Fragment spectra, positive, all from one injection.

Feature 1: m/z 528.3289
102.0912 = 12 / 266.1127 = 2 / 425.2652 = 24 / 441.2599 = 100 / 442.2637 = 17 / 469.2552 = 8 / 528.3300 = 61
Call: Tentative composition C31H46NO6+. A better scan would help confirm this. It comes off at 6.4 min.

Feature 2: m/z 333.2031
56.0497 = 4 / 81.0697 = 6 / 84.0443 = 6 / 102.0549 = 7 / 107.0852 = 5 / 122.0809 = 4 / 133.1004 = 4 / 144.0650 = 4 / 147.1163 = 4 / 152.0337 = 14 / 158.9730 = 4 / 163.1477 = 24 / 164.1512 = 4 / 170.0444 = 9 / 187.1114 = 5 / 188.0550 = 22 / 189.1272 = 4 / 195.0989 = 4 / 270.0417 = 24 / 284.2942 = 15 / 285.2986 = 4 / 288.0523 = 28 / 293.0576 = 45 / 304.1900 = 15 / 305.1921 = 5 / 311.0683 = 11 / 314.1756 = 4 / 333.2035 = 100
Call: Tentative composition C18H30NaO4+. A better scan would help confirm this. It comes off at 6.4 min.

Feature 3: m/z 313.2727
55.0545 = 3 / 57.0337 = 11 "C3H5O+" / 57.0701 = 35 "C4H9+" / 67.0542 = 6 "C5H7+" / 69.0698 = 7 "C5H9+" / 71.0854 = 31 "C5H11+" / 81.0697 = 12 "C6H9+" / 83.0853 = 11 "C6H11+" / 85.1010 = 20 "C6H13+" / 86.0599 = 4 / 89.0594 = 2 / 91.0539 = 3 / 95.0854 = 19 "C7H11+" / 97.1010 = 6 "C7H13+" / 100.0754 = 7 / 103.0750 = 2 / 109.1010 = 10 "C8H13+" / 123.1166 = 5 "C9H15+" / 137.1320 = 2 / 239.2369 = 3 / 248.9000 = 2 / 257.2462 = 3 / 273.0757 = 4 / 296.2940 = 91 / 313.2729 = 100 "C19H37O3+ precursor"
Call: Ion formula C19H37O3+; adduct and structure open. Likely class: Glycerolipids. It comes off at 6.4 min.

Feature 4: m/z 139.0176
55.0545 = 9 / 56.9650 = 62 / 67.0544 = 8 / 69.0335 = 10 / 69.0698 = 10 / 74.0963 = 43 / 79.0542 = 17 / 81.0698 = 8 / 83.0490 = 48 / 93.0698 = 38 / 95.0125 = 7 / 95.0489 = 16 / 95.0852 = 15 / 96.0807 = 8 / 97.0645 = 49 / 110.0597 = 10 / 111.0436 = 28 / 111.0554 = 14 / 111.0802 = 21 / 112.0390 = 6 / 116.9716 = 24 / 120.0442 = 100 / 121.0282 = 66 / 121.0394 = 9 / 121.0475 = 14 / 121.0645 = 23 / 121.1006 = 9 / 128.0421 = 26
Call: Reads as calcium adduct ion (CaC4H7N2O+). A better scan would help confirm this. It comes off at 6.4 min.

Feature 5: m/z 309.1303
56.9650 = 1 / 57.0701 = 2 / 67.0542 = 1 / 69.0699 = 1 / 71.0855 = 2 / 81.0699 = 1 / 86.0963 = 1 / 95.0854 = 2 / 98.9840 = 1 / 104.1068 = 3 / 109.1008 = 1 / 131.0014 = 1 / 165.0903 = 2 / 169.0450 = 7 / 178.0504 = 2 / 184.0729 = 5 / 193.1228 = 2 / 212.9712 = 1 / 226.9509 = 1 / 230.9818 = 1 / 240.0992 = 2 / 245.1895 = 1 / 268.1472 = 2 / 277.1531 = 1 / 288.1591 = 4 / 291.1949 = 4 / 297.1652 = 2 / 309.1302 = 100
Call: By mass alone: 109.1008 C8H13+, 104.1068 C5H14NO+, 95.0854 C7H11+, 86.0963 C5H12N+, 81.0699 C6H9+, 71.0855 C5H11+, 69.0699 C5H9+, 67.0542 C5H7+, 57.0701 C4H9+. It comes off at 6.4 min.

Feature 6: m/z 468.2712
155.0106 = 3 / 167.0792 = 2 / 218.0781 = 7 "C10H13NNaO3+" / 234.0727 = 4 "C10H13NNaO4+" / 252.0845 = 2 / 313.2727 = 4 / 314.2765 = 2 / 427.2910 = 4 / 432.2504 = 3 / 450.2602 = 100 "C26H37NNaO4+ (loss of H2O)" / 451.2638 = 17 / 468.2701 = 24 "C26H39NNaO5+ precursor"
Call: C26H39NNaO5+; most likely C26H39NO5 as [M+Na]+. No structure assigned. It comes off at 6.4 min.

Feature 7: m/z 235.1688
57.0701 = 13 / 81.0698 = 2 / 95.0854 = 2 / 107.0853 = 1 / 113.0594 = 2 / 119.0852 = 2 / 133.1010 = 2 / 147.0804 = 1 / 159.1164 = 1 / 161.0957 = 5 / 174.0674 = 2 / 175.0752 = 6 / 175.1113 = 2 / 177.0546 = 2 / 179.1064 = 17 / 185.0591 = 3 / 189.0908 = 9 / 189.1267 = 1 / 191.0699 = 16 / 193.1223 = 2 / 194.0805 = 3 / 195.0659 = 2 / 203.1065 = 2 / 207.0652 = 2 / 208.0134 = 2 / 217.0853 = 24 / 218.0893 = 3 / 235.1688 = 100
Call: C15H23O2+; most likely C15H22O2 as [M+H]+. No structure assigned. It comes off at 6.4 min.

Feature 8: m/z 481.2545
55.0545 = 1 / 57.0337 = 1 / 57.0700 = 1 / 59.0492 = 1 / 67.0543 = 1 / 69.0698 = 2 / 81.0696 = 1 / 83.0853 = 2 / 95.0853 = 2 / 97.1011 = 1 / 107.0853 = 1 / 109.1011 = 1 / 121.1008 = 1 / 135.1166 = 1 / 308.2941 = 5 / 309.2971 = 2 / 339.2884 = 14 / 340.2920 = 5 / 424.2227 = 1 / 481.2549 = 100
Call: Ion formula C27H38NaO6+; adduct and structure open. This ion alone may not settle the call. It comes off at 6.5 min.

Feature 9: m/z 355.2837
57.0701 = 30 "C4H9+" / 67.0542 = 25 "C5H7+" / 69.0699 = 15 "C5H9+" / 71.0854 = 34 "C5H11+" / 81.0697 = 39 "C6H9+" / 83.0854 = 16 "C6H11+" / 93.0698 = 11 "C7H9+" / 95.0854 = 40 "C7H11+" / 97.1010 = 16 "C7H13+" / 109.1010 = 33 "C8H13+" / 119.0853 = 13 "C9H11+" / 121.1011 = 21 "C9H13+" / 123.1167 = 18 "C9H15+" / 137.0958 = 12 "C9H13O+" / 165.0907 = 19 "C10H13O2+" / 182.1173 = 81 / 183.1011 = 19 "C10H15O3+" / 183.1202 = 16 / 200.1278 = 100 / 201.1313 = 16 / 224.1277 = 37 / 242.1381 = 44 / 245.2258 = 34 "C18H29+" / 263.2366 = 37 "C18H31O+ (loss of C3H8O3)" / 294.2418 = 14 / 312.2525 = 75 / 313.2557 = 27 / 337.2729 = 28 "C21H37O3+ (loss of H2O)"
Call: Ion formula C21H39O4+; adduct and structure open. It comes off at 6.5 min.

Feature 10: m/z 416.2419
58.0653 = 70 "C3H8N+" / 81.0699 = 19 "C6H9+" / 95.0853 = 15 "C7H11+" / 102.0549 = 18 "C4H8NO2+" / 119.0853 = 93 "C9H11+" / 120.0650 = 22 "C4H10NO3+" / 134.0963 = 35 "C9H12N+" / 143.0810 = 25 / 147.0795 = 17 "C10H11O+" / 156.1017 = 32 "C8H14NO2+" / 159.1167 = 42 "C12H15+" / 161.1321 = 30 "C12H17+" / 168.1013 = 25 "C9H14NO2+" / 173.1320 = 20 "C13H17+" / 188.0549 = 29 "C7H10NO5+" / 199.1469 = 31 "C15H19+" / 200.0914 = 100 "C9H14NO4+" / 213.1634 = 17 "C16H21+" / 217.1574 = 16 "C15H21O+" / 271.2046 = 18 "C19H27O+" / 297.1847 = 18 "C20H25O2+" / 312.1695 = 32 / 326.2100 = 18 "C21H28NO2+ (loss of C3H6O3)" / 335.1883 = 20 "C22H25NO2+•" / 380.2609 = 19 / 398.2303 = 17 / 398.2713 = 95 / 399.2780 = 15
Call: C24H34NO5+; most likely C24H33NO5 as [M+H]+. No structure assigned. It comes off at 6.6 min.

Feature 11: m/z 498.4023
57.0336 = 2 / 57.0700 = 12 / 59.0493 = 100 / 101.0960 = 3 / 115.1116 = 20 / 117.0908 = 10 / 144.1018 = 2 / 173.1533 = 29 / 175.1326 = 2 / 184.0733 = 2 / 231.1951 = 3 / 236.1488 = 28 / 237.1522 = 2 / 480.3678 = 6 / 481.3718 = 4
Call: By mass alone: 173.1533 C10H21O2+, 117.0908 C6H13O2+, 115.1116 C7H15O+, 59.0493 C3H7O+, 57.0700 C4H9+. It comes off at 6.6 min.

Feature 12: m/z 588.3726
55.0546 = 5 "C4H7+" / 67.0542 = 35 "C5H7+" / 81.0699 = 5 "C6H9+" / 83.0853 = 12 "C6H11+" / 93.0697 = 4 / 95.0854 = 4 / 97.1010 = 23 "C7H13+" / 107.0853 = 7 "C8H11+" / 109.1010 = 76 "C8H13+" / 110.1047 = 4 / 119.0852 = 8 "C9H11+" / 125.0959 = 40 "C8H13O+" / 135.0801 = 7 "C9H11O+" / 137.0960 = 6 "C9H13O+" / 155.1064 = 10 "C9H15O2+" / 171.1014 = 8 "C9H15O3+" / 173.1169 = 34 "C9H17O3+" / 189.1118 = 55 "C9H17O4+" / 227.1274 = 98 "C12H19O4+" / 228.1304 = 6 / 229.1432 = 6 "C12H21O4+" / 381.2263 = 33 "C21H33O6+" / 383.2419 = 53 "C21H35O6+" / 384.2477 = 6 / 399.2367 = 100 "C21H35O7+" / 400.2403 = 12 / 553.3365 = 44 "C30H49O9+ (loss of H2O + NH3)" / 554.3375 = 7
Call: Tentative composition C30H54NO10+. It comes off at 6.6 min.

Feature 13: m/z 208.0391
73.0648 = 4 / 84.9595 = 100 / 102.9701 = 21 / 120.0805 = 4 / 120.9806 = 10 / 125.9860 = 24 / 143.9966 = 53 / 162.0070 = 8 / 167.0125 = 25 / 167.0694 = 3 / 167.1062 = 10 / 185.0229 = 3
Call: Reads as calcium adduct ion (CaC7H10N3O2+). A better scan would help confirm this. It comes off at 6.6 min.

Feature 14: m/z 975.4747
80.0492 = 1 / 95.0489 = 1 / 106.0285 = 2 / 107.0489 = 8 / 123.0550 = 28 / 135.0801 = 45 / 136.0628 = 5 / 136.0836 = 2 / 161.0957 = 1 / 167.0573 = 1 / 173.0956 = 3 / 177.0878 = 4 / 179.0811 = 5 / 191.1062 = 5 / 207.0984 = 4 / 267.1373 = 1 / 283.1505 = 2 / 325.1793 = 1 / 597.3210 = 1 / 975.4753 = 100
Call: By mass alone: 135.0801 C9H11O+, 123.0550 C6H7N2O+, 107.0489 C7H7O+. It comes off at 6.6 min.

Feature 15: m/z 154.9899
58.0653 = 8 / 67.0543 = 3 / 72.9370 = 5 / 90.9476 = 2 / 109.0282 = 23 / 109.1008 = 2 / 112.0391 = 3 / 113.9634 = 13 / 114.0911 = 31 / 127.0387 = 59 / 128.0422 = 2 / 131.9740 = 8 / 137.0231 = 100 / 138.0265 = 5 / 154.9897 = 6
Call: Reads as iron adduct ion (FeC4H7N2O+). A better scan would help confirm this. It comes off at 6.6 min.

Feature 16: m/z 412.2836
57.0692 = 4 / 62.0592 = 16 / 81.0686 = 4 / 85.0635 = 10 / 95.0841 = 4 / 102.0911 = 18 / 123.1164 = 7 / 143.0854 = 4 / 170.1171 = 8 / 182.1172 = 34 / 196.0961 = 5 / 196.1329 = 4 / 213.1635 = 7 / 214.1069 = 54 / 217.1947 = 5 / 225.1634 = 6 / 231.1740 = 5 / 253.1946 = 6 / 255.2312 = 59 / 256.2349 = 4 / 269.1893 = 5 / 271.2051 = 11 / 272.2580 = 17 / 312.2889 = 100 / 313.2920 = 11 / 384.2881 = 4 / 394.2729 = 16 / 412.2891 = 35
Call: Tentative composition C26H38NO3+. It comes off at 6.6 min.

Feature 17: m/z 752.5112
57.0701 = 50 "C4H9+" / 73.0646 = 3 / 87.0439 = 26 "C4H7O2+" / 89.0595 = 100 "C4H9O2+" / 102.0912 = 3 / 121.0646 = 15 "C8H9O+" / 130.0859 = 5 / 131.0699 = 10 "C6H11O3+" / 133.0857 = 63 "C6H13O3+" / 135.0804 = 3 / 147.0801 = 10 "C10H11O+" / 149.0958 = 5 "C10H13O+" / 165.0906 = 10 "C10H13O2+" / 175.0960 = 5 "C8H15O4+" / 177.1121 = 20 "C8H17O4+" / 184.0727 = 3 / 191.1057 = 3 / 209.1170 = 3 / 211.1328 = 3 / 221.1375 = 3 / 233.1893 = 24 "C16H25O+" / 255.1576 = 3 / 259.2046 = 4 / 277.2156 = 29 "C18H29O2+" / 278.2191 = 4 / 321.2421 = 7 "C20H33O3+" / 735.4838 = 7 / 752.5089 = 7 "C38H74NO13+ precursor"
Call: Likely CC(C)(C)CC(C)(C)c1ccc(OCCOCCOCCOCCOCCOCCOCCOCCOCCOCCOCCOCCO)cc1 (C38H70O13, [M+NH4]+). Likely class: Benzene and substituted derivatives. It comes off at 6.6 min.
Structure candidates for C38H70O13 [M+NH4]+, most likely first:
  CC(C)(C)CC(C)(C)c1ccc(OCCOCCOCCOCCOCCOCCOCCOCCOCCOCCOCCOCCO)cc1 74%
  CCCCCCCCc1ccc(OCCOCCOCCOCCOCCOCCOCCOCCOCCOCCOCCOCCO)cc1 4%
  other 22%

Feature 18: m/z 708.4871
57.0700 = 45 "C4H9+" / 87.0439 = 21 "C4H7O2+" / 89.0595 = 100 "C4H9O2+" / 107.0700 = 3 / 116.1067 = 3 / 121.0646 = 15 "C8H9O+" / 130.0860 = 5 / 131.0700 = 9 "C6H11O3+" / 133.0856 = 61 "C6H13O3+" / 147.0801 = 10 "C10H11O+" / 149.0963 = 4 "C10H13O+" / 163.1111 = 3 / 165.0907 = 11 "C10H13O2+" / 175.0964 = 5 "C8H15O4+" / 177.1119 = 20 "C8H17O4+" / 184.0735 = 3 / 191.1062 = 4 / 209.1162 = 3 / 221.1373 = 5 "C10H21O5+" / 233.1894 = 26 "C16H25O+" / 235.1323 = 3 / 259.2056 = 3 / 277.2155 = 32 "C18H29O2+" / 278.2190 = 3 / 321.2413 = 7 "C20H33O3+" / 579.3365 = 3 / 691.4606 = 9 "C36H67O12+ (loss of NH3)" / 708.4880 = 12 "C36H70NO12+ precursor"
Call: Likely Octoxynol-11, CC(C)(C)CC(C)(C)c1ccc(OCCOCCOCCOCCOCCOCCOCCOCCOCCOCCOCCO)cc1 (C36H66O12, [M+NH4]+). Likely class: Benzene and substituted derivatives. It comes off at 6.6 min.
Structure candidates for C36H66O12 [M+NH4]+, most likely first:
  Octoxynol-11, CC(C)(C)CC(C)(C)c1ccc(OCCOCCOCCOCCOCCOCCOCCOCCOCCOCCOCCO)cc1 75%
  CCCCCCCCc1ccc(OCCOCCOCCOCCOCCOCCOCCOCCOCCOCCOCCO)cc1 3%
  other 22%

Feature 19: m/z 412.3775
62.0588 = 9 / 62.0624 = 3 / 81.0683 = 3 / 85.0631 = 7 / 102.0896 = 11 / 109.0994 = 3 / 121.0993 = 3 / 123.1165 = 5 "C9H15+" / 143.0853 = 3 "C11H11+" / 157.1008 = 4 "C12H13+" / 159.1165 = 3 "C12H15+" / 170.1172 = 4 "C9H16NO2+" / 182.1172 = 18 "C10H16NO2+" / 196.0961 = 3 / 213.1631 = 4 "C16H21+" / 214.1068 = 29 / 225.1631 = 3 / 253.1944 = 13 / 255.2312 = 39 "C16H31O2+" / 256.2346 = 4 / 269.1893 = 5 / 271.2050 = 18 / 272.2577 = 13 "C16H34NO2+" / 312.2888 = 71 "C19H38NO2+" / 313.2922 = 9 / 384.2884 = 3 / 394.2728 = 7 / 412.3770 = 100 "C25H50NO3+ precursor"
Call: Tentative composition C25H50NO3+. It comes off at 6.7 min.
Structure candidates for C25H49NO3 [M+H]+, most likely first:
  CCCCCCCCCCCCCC(=O)OCCN1C(C)(C)CC(O)CC1(C)C (in silico) 15%
  other 85%

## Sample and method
MS platform: Q Exactive
Preparation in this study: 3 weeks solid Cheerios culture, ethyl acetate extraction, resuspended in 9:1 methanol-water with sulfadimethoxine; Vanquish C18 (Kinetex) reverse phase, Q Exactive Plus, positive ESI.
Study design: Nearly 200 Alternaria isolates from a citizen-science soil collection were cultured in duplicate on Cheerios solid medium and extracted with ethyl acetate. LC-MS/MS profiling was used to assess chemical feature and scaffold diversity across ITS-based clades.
Run details: material: fungal culture extract; extract: ethyl acetate; time: 3 weeks; method: C18 reverse phase, positive ESI, Q Exactive; run type: medium control
Study: Chemical and Genetic Fungal Diversity
